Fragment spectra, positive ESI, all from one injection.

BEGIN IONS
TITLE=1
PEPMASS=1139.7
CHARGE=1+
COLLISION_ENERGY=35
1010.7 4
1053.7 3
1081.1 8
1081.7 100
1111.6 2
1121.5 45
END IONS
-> Tentatively Aureobasidin A, CCC(C)C1NC(=O)C2CCCN2C(=O)C(Cc2ccccc2)N(C)C(=O)C(Cc2ccccc2)NC(=O)C(C(C)C)N(C)C(=O)C(C(C)CC)OC(=O)C(C(C)(C)O)N(C)C(=O)C(CC(C)C)NC(=O)C(C(C)C)N(C)C1=O or a related isomer (C60H92N8O11, [M+K]+). Another ion of the same compound would help confirm this. tR 54.9 min.

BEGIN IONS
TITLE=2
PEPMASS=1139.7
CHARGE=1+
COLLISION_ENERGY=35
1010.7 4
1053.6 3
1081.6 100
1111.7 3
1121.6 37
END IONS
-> Tentatively Aureobasidin A, CCC(C)C1NC(=O)C2CCCN2C(=O)C(Cc2ccccc2)N(C)C(=O)C(Cc2ccccc2)NC(=O)C(C(C)C)N(C)C(=O)C(C(C)CC)OC(=O)C(C(C)(C)O)N(C)C(=O)C(CC(C)C)NC(=O)C(C(C)C)N(C)C1=O or a related isomer (C60H92N8O11, [M+K]+). Another ion of the same compound would help confirm this. tR 54.8 min.

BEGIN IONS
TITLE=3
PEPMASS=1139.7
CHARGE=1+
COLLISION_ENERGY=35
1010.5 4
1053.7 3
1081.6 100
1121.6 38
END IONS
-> Tentatively Aureobasidin A, CCC(C)C1NC(=O)C2CCCN2C(=O)C(Cc2ccccc2)N(C)C(=O)C(Cc2ccccc2)NC(=O)C(C(C)C)N(C)C(=O)C(C(C)CC)OC(=O)C(C(C)(C)O)N(C)C(=O)C(CC(C)C)NC(=O)C(C(C)C)N(C)C1=O or a related isomer (C60H92N8O11, [M+K]+). Another ion of the same compound would help confirm this. tR 54.9 min.

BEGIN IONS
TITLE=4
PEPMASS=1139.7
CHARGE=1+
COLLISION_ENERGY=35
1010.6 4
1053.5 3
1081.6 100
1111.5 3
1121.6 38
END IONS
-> Ion formula probably C60H92KN8O11+. Another ion of the same compound would help confirm this. tR 54.7 min.

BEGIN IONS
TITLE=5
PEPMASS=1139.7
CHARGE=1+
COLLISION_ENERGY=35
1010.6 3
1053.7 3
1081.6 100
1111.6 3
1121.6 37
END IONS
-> [M+K]+ of C60H92N8O11; probably Aureobasidin A, CCC(C)C1NC(=O)C2CCCN2C(=O)C(Cc2ccccc2)N(C)C(=O)C(Cc2ccccc2)NC(=O)C(C(C)C)N(C)C(=O)C(C(C)CC)OC(=O)C(C(C)(C)O)N(C)C(=O)C(CC(C)C)NC(=O)C(C(C)C)N(C)C1=O or a near isomer. Another ion of the same compound would help confirm this. tR 51.2 min.

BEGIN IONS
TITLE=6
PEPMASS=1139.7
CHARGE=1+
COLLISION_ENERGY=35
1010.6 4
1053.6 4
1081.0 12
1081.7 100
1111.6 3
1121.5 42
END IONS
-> [M+K]+ of C60H92N8O11; probably Aureobasidin A, CCC(C)C1NC(=O)C2CCCN2C(=O)C(Cc2ccccc2)N(C)C(=O)C(Cc2ccccc2)NC(=O)C(C(C)C)N(C)C(=O)C(C(C)CC)OC(=O)C(C(C)(C)O)N(C)C(=O)C(CC(C)C)NC(=O)C(C(C)C)N(C)C1=O or a near isomer. Another ion of the same compound would help confirm this. tR 51.2 min.

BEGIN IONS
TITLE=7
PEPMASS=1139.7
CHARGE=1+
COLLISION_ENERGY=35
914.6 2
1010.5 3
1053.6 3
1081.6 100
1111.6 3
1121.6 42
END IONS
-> Tentatively Aureobasidin A, CCC(C)C1NC(=O)C2CCCN2C(=O)C(Cc2ccccc2)N(C)C(=O)C(Cc2ccccc2)NC(=O)C(C(C)C)N(C)C(=O)C(C(C)CC)OC(=O)C(C(C)(C)O)N(C)C(=O)C(CC(C)C)NC(=O)C(C(C)C)N(C)C1=O or a related isomer (C60H92N8O11, [M+K]+). Another ion of the same compound would help confirm this. tR 54.7 min.

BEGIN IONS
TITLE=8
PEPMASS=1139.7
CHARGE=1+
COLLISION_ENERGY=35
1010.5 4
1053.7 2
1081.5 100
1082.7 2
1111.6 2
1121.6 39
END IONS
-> Ion formula probably C60H92KN8O11+. Another ion of the same compound would help confirm this. tR 54.9 min.

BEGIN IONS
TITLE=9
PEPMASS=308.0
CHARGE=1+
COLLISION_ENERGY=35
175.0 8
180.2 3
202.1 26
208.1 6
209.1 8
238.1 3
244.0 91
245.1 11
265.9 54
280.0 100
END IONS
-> Likely inorganic or metal-containing ion. This scan alone may not settle the call. tR 55.1 min.

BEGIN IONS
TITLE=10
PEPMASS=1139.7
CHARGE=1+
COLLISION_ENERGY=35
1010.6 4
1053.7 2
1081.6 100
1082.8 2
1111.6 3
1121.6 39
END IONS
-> Ion formula probably C60H92KN8O11+. Another ion of the same compound would help confirm this. tR 55.0 min.

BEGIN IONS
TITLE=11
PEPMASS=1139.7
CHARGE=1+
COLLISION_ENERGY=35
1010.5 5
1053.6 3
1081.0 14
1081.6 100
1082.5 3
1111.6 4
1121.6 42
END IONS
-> Tentatively Aureobasidin A, CCC(C)C1NC(=O)C2CCCN2C(=O)C(Cc2ccccc2)N(C)C(=O)C(Cc2ccccc2)NC(=O)C(C(C)C)N(C)C(=O)C(C(C)CC)OC(=O)C(C(C)(C)O)N(C)C(=O)C(CC(C)C)NC(=O)C(C(C)C)N(C)C1=O or a related isomer (C60H92N8O11, [M+K]+). Another ion of the same compound would help confirm this. tR 54.8 min.

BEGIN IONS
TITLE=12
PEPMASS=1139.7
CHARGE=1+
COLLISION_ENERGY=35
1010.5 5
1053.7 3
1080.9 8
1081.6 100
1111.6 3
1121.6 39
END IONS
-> Ion formula probably C60H92KN8O11+. Another ion of the same compound would help confirm this. tR 55.0 min.

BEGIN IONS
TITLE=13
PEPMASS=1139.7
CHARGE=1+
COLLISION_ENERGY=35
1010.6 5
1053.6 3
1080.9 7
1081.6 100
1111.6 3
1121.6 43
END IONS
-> Tentatively Aureobasidin A, CCC(C)C1NC(=O)C2CCCN2C(=O)C(Cc2ccccc2)N(C)C(=O)C(Cc2ccccc2)NC(=O)C(C(C)C)N(C)C(=O)C(C(C)CC)OC(=O)C(C(C)(C)O)N(C)C(=O)C(CC(C)C)NC(=O)C(C(C)C)N(C)C1=O or a related isomer (C60H92N8O11, [M+K]+). Another ion of the same compound would help confirm this. tR 55.0 min.

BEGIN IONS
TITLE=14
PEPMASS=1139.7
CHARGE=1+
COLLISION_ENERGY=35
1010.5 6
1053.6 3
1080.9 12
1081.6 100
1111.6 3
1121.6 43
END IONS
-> Tentatively Aureobasidin A, CCC(C)C1NC(=O)C2CCCN2C(=O)C(Cc2ccccc2)N(C)C(=O)C(Cc2ccccc2)NC(=O)C(C(C)C)N(C)C(=O)C(C(C)CC)OC(=O)C(C(C)(C)O)N(C)C(=O)C(CC(C)C)NC(=O)C(C(C)C)N(C)C1=O or a related isomer (C60H92N8O11, [M+K]+). Another ion of the same compound would help confirm this. tR 54.7 min.

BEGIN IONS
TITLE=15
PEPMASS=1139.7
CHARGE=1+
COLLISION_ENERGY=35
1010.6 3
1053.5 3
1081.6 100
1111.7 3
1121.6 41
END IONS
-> Ion formula probably C60H92KN8O11+. Another ion of the same compound would help confirm this. tR 51.1 min.

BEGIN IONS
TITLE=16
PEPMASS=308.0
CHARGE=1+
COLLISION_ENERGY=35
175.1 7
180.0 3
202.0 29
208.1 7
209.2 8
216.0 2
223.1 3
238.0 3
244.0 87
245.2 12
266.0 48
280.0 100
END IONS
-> Likely inorganic or metal-containing ion. This scan alone may not settle the call. tR 55.1 min.

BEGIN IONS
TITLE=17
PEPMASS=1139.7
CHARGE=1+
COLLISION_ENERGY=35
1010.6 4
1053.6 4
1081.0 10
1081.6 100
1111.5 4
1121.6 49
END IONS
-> [M+K]+ of C60H92N8O11; probably Aureobasidin A, CCC(C)C1NC(=O)C2CCCN2C(=O)C(Cc2ccccc2)N(C)C(=O)C(Cc2ccccc2)NC(=O)C(C(C)C)N(C)C(=O)C(C(C)CC)OC(=O)C(C(C)(C)O)N(C)C(=O)C(CC(C)C)NC(=O)C(C(C)C)N(C)C1=O or a near isomer. Another ion of the same compound would help confirm this. tR 51.1 min.

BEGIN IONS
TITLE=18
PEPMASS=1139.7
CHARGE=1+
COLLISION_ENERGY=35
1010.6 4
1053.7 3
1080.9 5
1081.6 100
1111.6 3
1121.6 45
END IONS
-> Tentatively Aureobasidin A, CCC(C)C1NC(=O)C2CCCN2C(=O)C(Cc2ccccc2)N(C)C(=O)C(Cc2ccccc2)NC(=O)C(C(C)C)N(C)C(=O)C(C(C)CC)OC(=O)C(C(C)(C)O)N(C)C(=O)C(CC(C)C)NC(=O)C(C(C)C)N(C)C1=O or a related isomer (C60H92N8O11, [M+K]+). Another ion of the same compound would help confirm this. tR 54.8 min.

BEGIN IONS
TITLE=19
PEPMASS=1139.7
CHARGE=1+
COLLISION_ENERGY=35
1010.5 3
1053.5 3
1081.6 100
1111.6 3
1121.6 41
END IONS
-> Tentatively Aureobasidin A, CCC(C)C1NC(=O)C2CCCN2C(=O)C(Cc2ccccc2)N(C)C(=O)C(Cc2ccccc2)NC(=O)C(C(C)C)N(C)C(=O)C(C(C)CC)OC(=O)C(C(C)(C)O)N(C)C(=O)C(CC(C)C)NC(=O)C(C(C)C)N(C)C1=O or a related isomer (C60H92N8O11, [M+K]+). Another ion of the same compound would help confirm this. tR 54.9 min.

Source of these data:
Species named by the depositors: Brassica oleracea var. capitata
Instrument: LTQ-FT (Thermo Fisher Scientific)
Run details: cultivar: T-767; organism: Brassica oleracea var. capitata; tissue: leaf
Project: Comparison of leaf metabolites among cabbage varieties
